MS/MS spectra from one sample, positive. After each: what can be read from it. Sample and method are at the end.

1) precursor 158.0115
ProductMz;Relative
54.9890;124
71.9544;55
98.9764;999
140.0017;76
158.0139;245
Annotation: Reads as inorganic or metal-containing ion. (p = 0.80). RT 18.4 min.

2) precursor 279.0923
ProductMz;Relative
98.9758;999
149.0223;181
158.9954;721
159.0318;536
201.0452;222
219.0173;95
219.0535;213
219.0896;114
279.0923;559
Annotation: Ion formula C18H16OP+; adduct and structure open. Some main peaks are unassigned, so the spectrum may be mixed. RT 18.4 min.

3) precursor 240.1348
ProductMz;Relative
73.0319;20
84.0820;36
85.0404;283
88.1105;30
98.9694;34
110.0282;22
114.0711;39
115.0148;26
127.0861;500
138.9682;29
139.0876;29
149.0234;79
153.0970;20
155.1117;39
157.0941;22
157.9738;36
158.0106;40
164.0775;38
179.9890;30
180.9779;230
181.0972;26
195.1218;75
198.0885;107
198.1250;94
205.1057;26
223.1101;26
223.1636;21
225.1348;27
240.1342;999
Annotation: Losses from the precursor: C2H2O to 198.1250, C3H6 to 198.0885. Low-mass fragments fit 139.0876 C7H11N2O+, 85.0404 C3H5N2O+. RT 18.2 min.

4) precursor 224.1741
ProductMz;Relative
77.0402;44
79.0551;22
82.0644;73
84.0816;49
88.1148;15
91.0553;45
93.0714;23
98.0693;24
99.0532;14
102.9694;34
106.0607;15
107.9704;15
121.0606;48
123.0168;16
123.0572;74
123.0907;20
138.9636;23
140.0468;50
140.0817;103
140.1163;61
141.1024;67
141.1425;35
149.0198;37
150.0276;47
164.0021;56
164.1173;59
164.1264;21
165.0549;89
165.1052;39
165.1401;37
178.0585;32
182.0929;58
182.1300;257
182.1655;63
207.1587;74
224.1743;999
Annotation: Low-mass fragments fit 84.0816 C5H10N+, 82.0644 C5H8N+. Commonly read as 84.0816 (lysine or pipecolate immonium), though other structures fit. RT 18.4 min.

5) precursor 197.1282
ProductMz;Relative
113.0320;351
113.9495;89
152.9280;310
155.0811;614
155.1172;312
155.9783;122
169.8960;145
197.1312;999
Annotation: Losses from the precursor: C2H2O to 155.1172, C3H6 to 155.0811. RT 18.5 min.

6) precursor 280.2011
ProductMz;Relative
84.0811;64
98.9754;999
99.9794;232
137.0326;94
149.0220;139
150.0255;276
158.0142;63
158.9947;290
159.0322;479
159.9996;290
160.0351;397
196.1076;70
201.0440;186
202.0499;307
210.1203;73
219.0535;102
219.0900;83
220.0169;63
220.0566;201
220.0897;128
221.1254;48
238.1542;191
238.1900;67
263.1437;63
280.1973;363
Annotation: Losses from the precursor: C3H6 to 238.1542. Low-mass fragments fit 84.0811 C5H10N+. RT 18.5 min.

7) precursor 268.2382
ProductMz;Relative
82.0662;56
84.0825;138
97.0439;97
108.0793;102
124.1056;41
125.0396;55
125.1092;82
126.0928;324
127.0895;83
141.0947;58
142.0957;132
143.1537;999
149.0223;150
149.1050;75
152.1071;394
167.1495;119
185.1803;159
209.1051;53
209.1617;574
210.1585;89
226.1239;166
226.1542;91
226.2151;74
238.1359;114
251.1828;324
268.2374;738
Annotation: Low-mass fragments fit 143.1537 C8H19N2+, 82.0662 C5H8N+. RT 18.5 min.

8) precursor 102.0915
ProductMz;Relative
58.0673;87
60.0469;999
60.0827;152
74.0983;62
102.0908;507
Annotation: Best ion formula, uncertain: C5H12NO+. RT 18.4 min.

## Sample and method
Species: Homo sapiens
Run details: treatment: rest; method: reversed-phase LC-MS, positive mode, QTOF; clinical group: healthy control; material: plasma
Data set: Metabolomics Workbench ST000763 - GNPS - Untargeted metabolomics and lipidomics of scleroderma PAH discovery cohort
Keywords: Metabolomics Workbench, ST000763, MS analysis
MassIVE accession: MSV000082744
